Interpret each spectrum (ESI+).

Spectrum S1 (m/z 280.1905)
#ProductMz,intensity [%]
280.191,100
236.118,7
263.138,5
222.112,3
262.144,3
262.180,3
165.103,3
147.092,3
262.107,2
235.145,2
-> Best ion formula, uncertain: C16H26NO3+. This spectrum alone may not be enough to confirm it. Observed at 2.8 min.

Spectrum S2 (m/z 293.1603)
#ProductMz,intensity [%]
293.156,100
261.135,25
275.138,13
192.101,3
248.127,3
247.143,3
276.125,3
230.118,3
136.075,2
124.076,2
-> Mass differences fit CH4O to 261.135. Low-mass fragments fit 124.076 C7H10NO+. Observed at 3.0 min.

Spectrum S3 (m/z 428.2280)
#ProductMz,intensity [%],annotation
264.160,100,C15H22NO3+
393.154,49,
145.101,41,C11H13+
411.164,36,
265.143,35,C15H21O4+
375.143,34,
183.117,34,C14H15+
229.122,34,C15H17O2+
375.182,31,C21H27O6+ (2 H2O + NH3 lost)
201.128,28,C14H17O+
-> Best ion formula, uncertain: C21H34NO8+. Observed at 3.6 min.

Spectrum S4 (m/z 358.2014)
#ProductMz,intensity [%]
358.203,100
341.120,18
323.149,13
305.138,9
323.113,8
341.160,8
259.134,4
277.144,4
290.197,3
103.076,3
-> Low-mass fragments fit 103.076 C5H11O2+. Observed at 4.0 min.

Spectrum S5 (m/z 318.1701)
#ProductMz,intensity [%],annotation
318.170,100,C18H24NO4+ (precursor)
301.155,5,
128.070,3,C6H10NO2+
300.160,3,C18H22NO3+ (H2O lost)
110.060,3,C6H8NO+
300.125,3,
190.122,3,C12H16NO+
273.159,3,
258.148,3,C16H20NO2+ (C2H4O2 lost)
300.196,3,
-> The ion is C18H24NO4+. Observed at 4.3 min.

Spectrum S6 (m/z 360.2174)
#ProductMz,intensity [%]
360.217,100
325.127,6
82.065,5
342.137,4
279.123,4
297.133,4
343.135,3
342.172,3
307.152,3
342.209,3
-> Best ion formula, uncertain: C21H30NO4+. Observed at 4.9 min.

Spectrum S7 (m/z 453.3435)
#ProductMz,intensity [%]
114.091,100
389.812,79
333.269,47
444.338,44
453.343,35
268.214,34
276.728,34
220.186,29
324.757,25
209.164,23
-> Ion C24H45N4O4+, likely [M+H]+ of C24H44N4O4; structure open. Observed at 5.7 min.

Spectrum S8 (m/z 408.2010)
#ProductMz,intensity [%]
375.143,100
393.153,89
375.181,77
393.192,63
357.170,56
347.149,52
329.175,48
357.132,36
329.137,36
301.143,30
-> Reads as metal adduct ion. Observed at 5.9 min.

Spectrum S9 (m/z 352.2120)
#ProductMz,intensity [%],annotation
335.149,100,
317.175,84,C19H25O4+ (H2O + NH3 lost)
317.138,62,
299.164,43,C19H23O3+ (2 H2O + NH3 lost)
289.143,37,C17H21O4+ (C2H9NO lost)
335.186,32,C19H27O5+ (NH3 lost)
271.133,27,C17H19O3+ (C2H11NO2 lost)
299.128,19,
271.168,19,C18H23O2+ (CH7NO3 lost)
257.153,17,C17H21O2+ (C2H9NO3 lost)
-> Ion C19H30NO5+, likely [M+NH4]+ of C19H26O5; structure open. Observed at 6.3 min.

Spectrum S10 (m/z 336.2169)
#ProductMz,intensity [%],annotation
319.154,100,
301.143,78,
273.148,63,C17H21O3+ (C2H9NO lost)
217.159,62,C15H21O+
301.180,59,C19H25O3+ (H2O + NH3 lost)
319.190,52,C19H27O4+ (NH3 lost)
245.153,47,C16H21O2+ (C3H9NO2 lost)
201.127,39,C14H17O+
137.096,38,C9H13O+
173.132,28,C13H17+
-> Ion C19H30NO4+, likely [M+NH4]+ of C19H26O4; structure open. Observed at 7.9 min.

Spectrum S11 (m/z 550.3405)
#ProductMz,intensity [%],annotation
435.346,100,
155.143,49,C10H19O+
137.133,43,C10H17+
417.336,29,
81.070,23,C6H9+
95.086,18,C7H11+
267.232,17,C17H31O2+
123.117,17,C9H15+
295.227,14,C18H31O3+
109.101,13,C8H13+
-> Ion C27H52NO8S+, likely [M+NH4]+ of C27H48O8S; structure open. Observed at 9.6 min.

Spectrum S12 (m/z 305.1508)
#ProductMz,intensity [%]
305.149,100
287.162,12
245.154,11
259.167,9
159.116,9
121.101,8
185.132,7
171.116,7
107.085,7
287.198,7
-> Low-mass fragments fit 121.101 C9H13+, 107.085 C8H11+. Observed at 9.7 min.

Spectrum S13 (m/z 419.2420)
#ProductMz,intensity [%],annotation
419.244,100,C24H35O6+ (precursor)
159.117,81,C12H15+
404.059,79,
95.086,41,C7H11+
95.049,41,C6H7O+
121.101,39,C9H13+
145.101,39,C11H13+
401.232,38,C24H33O5+ (H2O lost)
107.085,38,C8H11+
137.096,37,C9H13O+
-> Best ion formula, uncertain: C24H35O6+. Observed at 9.7 min.

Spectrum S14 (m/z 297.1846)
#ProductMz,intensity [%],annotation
137.096,100,C9H13O+
297.184,52,C20H25O2+ (precursor)
159.081,49,C11H11O+
283.030,27,
131.085,13,C10H11+
109.101,12,C8H13+
183.102,11,
266.999,11,
223.112,9,C16H15O+ (C4H10O lost)
95.085,8,C7H11+
-> Best ion formula, uncertain: C20H25O2+. Observed at 9.9 min.

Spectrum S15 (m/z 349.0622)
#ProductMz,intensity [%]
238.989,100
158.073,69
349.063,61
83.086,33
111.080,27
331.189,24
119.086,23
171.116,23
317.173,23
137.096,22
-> Low-mass fragments fit 137.096 C9H13O+, 119.086 C9H11+, 111.080 C7H11O+, 83.086 C6H11+. Tentative formulas, best first: C13H18ClN2O5S+ (score 0.09, explains 82%). Observed at 9.9 min.

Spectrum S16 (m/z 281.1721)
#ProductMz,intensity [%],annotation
281.172,100,C14H26NaO4+ (precursor)
81.070,18,C6H9+
95.085,15,C7H11+
109.101,10,C8H13+
121.101,9,C9H13+
93.070,7,C7H9+
107.086,6,C8H11+
119.085,6,C9H11+
83.086,6,C6H11+
171.117,5,C13H15+
-> Best ion formula, uncertain: C14H26NaO4+. This spectrum alone may not be enough to confirm it. Observed at 10.1 min.

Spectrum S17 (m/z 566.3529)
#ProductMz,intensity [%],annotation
421.222,100,
217.122,31,C14H17O2+
249.148,24,C15H21O3+
453.247,19,C24H37O8+
187.096,19,C9H15O4+
291.159,17,C17H23O4+
95.086,16,C7H11+
189.127,15,C13H17O+
221.117,14,C13H17O3+
235.133,14,C14H19O3+
-> Best ion formula, uncertain: C27H52NO11+. This spectrum alone may not be enough to confirm it. Observed at 10.1 min.

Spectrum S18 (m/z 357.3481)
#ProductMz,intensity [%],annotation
296.295,100,C19H38NO+ (C2H7NO lost)
226.217,13,C14H28NO+
357.346,7,C21H45N2O2+ (precursor)
109.101,4,
193.122,3,
95.086,3,
-> Ion C21H45N2O2+, likely [M+H]+ of C21H44N2O2; structure open. Observed at 10.2 min.
Chance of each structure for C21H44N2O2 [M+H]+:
  3-(hexadecanoylamino)-N,N-dimethylpropan-1-amine oxide, CCCCCCCCCCCCCCCC(=O)NCCC[N+](C)(C)[O-] (0.43)
  N-[3-(2-hydroxyethylamino)propyl]hexadecanamide, CCCCCCCCCCCCCCCC(=O)NCCCNCCO (0.03)
  other (0.54)

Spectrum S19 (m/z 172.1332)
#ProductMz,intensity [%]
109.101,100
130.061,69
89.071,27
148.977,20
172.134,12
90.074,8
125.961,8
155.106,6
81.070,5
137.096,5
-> The ion is C9H18NO2+. Observed at 10.8 min.

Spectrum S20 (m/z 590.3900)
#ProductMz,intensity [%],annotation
427.306,100,C24H43O6+
413.290,51,C23H41O6+
111.044,50,C6H7O2+
185.081,40,C9H13O4+
285.242,34,C17H33O3+
129.055,24,C6H9O3+
345.154,21,C16H25O8+
143.070,21,C7H11O3+
161.081,17,C7H13O4+
83.049,14,C5H7O+
-> Best ion formula, uncertain: C30H56NO10+. Observed at 11.2 min.

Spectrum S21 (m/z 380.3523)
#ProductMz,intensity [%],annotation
363.326,100,C24H43O2+ (NH3 lost)
95.085,89,C7H11+
81.070,79,C6H9+
109.101,59,C8H13+
123.117,30,C9H15+
83.086,26,C6H11+
97.101,21,C7H13+
380.352,21,C24H46NO2+ (precursor)
345.314,16,C24H41O+ (H2O + NH3 lost)
137.133,15,C10H17+
-> Ion C24H46NO2+, likely [M+NH4]+ of C24H42O2; structure open. Observed at 11.4 min.

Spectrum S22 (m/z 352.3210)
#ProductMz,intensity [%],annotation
95.086,100,C7H11+
81.070,97,C6H9+
335.294,95,C22H39O2+ (NH3 lost)
109.101,70,C8H13+
123.117,32,C9H15+
317.284,31,C22H37O+ (H2O + NH3 lost)
83.086,29,C6H11+
121.101,28,C9H13+
97.101,24,C7H13+
107.086,23,C8H11+
-> Tentatively the lipid FA 22:3 (C22H38O2, [M+NH4]+). Observed at 12.4 min.

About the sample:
Source given for the study: environmental samples
MS platform: Q Exactive
Preparation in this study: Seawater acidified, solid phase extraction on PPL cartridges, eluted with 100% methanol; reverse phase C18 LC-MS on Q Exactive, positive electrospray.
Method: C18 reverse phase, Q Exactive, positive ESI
Extract: solid phase extraction (PPL), methanol
Material: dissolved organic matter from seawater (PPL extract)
Study: Lab ETNP 2017 and 2018
Tags: DOM, marine metabolomes
